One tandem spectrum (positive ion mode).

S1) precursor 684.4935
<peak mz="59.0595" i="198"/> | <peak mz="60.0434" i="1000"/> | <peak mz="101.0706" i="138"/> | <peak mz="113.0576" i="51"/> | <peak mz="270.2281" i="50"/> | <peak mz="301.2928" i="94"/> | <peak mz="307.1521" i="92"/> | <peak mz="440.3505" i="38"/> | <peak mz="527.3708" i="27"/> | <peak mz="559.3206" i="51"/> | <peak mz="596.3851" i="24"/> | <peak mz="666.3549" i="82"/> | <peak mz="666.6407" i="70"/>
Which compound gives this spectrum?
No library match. Formula: undetermined. By mass alone: 101.0706 C4H9N2O+, 60.0434 C2H6NO+, 59.0595 C2H7N2+. Observed at 10.7 min.

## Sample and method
Organism or sample type: Penicillium atrosanguineum
Mass spectrometer: 6545 Q-TOF LC/MS
Preparation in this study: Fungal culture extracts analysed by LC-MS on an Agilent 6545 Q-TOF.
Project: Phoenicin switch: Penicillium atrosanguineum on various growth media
